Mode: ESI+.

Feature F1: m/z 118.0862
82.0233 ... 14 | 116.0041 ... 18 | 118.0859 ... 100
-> Composition C5H12NO2+; not identified further. A better scan would help confirm this. tR 246 s.

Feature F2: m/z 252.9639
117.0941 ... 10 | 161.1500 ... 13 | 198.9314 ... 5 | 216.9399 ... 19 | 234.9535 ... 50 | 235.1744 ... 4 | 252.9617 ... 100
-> Likely inorganic or metal-containing ion. Confidence 0.80. tR 249 s.

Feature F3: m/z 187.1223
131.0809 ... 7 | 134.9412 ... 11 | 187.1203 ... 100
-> Best ion formula, uncertain: C10H16N2Na+. This ion alone may not settle the call. tR 254 s.

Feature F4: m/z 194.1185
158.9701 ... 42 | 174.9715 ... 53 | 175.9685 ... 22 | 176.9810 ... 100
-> Likely inorganic or metal-containing ion. Confidence 0.80. tR 257 s.

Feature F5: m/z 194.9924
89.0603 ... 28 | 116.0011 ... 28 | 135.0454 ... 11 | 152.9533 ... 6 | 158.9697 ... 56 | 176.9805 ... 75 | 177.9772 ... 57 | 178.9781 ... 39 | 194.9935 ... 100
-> Losses from the precursor: H2O to 176.9805, 2 H2O to 158.9697. tR 257 s.

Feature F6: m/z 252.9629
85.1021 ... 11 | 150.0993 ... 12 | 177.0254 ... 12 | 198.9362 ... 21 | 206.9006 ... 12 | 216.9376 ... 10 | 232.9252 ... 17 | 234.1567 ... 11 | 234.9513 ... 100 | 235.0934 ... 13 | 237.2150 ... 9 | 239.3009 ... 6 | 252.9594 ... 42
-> Likely inorganic or metal-containing ion. A better scan would help confirm this. Confidence 0.77. tR 258 s.

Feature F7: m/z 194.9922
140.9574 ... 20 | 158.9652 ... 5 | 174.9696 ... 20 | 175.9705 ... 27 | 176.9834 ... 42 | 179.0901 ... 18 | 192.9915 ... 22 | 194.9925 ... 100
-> Best ion formula, uncertain: C6H4NaO6+. A better scan would help confirm this. tR 259 s.

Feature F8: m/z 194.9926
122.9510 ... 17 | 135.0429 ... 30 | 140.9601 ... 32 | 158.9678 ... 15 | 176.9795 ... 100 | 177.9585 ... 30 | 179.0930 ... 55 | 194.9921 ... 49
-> Likely inorganic or metal-containing ion. Confidence 0.80. tR 261 s.

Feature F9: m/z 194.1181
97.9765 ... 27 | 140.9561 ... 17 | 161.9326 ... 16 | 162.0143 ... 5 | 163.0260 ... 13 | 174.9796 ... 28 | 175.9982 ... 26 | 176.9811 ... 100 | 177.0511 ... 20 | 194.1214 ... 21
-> Best ion formula, uncertain: C11H16NO2+. A better scan would help confirm this. Much of the strong signal is not assigned to this ion. tR 261 s.

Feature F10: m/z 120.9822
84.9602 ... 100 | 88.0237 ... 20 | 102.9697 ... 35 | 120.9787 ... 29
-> Likely calcium adduct ion: CaCH5O4+. A better scan would help confirm this. Confidence 0.73. tR 263 s.

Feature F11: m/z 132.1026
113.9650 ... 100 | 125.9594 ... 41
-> Best ion formula, uncertain: C6H14NO2+. A better scan would help confirm this. tR 267 s.

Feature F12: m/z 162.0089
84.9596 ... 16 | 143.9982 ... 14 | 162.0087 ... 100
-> Likely inorganic or metal-containing ion. A better scan would help confirm this. Confidence 0.76. tR 269 s.

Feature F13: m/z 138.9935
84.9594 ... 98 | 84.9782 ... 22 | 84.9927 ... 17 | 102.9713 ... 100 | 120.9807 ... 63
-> Likely calcium adduct ion: CaCH7O5+. Confidence 0.79. tR 275 s.

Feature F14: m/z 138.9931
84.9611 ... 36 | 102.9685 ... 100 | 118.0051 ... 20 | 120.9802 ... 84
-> Likely calcium adduct ion: CaCH7O5+. Confidence 0.79. tR 277 s.

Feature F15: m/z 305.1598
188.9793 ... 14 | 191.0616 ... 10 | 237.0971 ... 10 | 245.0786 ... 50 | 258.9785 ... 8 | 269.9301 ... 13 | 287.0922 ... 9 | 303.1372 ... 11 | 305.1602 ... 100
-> Losses from the precursor: C5H8 to 237.0971. Tentative formulas, best first: C15H21N4O3+ 0.08. tR 284 s.

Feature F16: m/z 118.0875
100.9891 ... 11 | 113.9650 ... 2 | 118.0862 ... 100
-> Composition C5H12NO2+; not identified further. tR 286 s.

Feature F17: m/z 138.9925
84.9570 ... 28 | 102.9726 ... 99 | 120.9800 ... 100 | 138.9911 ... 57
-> Likely calcium adduct ion: CaCH7O5+. Confidence 0.79. tR 287 s.

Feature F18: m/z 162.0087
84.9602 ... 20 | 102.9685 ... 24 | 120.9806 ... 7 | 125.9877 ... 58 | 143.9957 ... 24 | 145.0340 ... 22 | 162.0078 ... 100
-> Likely inorganic or metal-containing ion. A better scan would help confirm this. Confidence 0.77. tR 289 s.

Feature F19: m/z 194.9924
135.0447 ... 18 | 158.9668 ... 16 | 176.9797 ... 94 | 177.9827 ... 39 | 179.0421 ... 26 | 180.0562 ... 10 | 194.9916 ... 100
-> Best ion formula, uncertain: C6H4NaO6+. A better scan would help confirm this. tR 293 s.

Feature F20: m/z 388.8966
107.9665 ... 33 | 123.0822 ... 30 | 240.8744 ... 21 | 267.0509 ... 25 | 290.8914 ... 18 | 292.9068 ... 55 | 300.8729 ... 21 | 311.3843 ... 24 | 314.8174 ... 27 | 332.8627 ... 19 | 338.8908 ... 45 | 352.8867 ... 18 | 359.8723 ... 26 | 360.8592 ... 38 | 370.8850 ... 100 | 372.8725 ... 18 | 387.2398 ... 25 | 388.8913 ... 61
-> Losses from the precursor: H2O to 370.8850. tR 294 s.

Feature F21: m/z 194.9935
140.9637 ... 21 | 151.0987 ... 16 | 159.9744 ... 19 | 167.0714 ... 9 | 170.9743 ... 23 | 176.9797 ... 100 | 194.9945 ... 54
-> Likely inorganic or metal-containing ion. Confidence 0.80. tR 297 s.

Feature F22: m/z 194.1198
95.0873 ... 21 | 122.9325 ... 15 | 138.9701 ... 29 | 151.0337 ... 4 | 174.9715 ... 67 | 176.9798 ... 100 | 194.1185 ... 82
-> Likely inorganic or metal-containing ion. A better scan would help confirm this. Confidence 0.78. tR 298 s.

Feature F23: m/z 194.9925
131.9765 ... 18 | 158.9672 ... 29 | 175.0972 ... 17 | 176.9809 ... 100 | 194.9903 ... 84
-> Likely inorganic or metal-containing ion. A better scan would help confirm this. Confidence 0.78. tR 298 s.

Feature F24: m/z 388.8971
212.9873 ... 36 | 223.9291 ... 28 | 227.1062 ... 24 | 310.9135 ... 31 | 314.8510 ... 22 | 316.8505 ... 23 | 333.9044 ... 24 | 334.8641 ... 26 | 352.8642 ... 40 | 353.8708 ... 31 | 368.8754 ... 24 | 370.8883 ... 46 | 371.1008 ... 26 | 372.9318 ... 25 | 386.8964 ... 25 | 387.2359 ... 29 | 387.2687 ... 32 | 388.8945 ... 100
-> Losses from the precursor: H2O to 370.8883, 3 H2O to 334.8641. tR 299 s.

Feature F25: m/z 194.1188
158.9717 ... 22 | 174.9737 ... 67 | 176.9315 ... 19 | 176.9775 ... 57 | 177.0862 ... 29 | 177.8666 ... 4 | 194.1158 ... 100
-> Likely inorganic or metal-containing ion. Confidence 0.80. tR 301 s.

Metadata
Sample origin: Homo sapiens
Instrument: maXis
Sample: method: C18 reverse phase, ESI positive, maXis; extract: ethanol-water 1:1; clinical group: healthy; material: facial skin swab
Data set: Shiseido skin samples
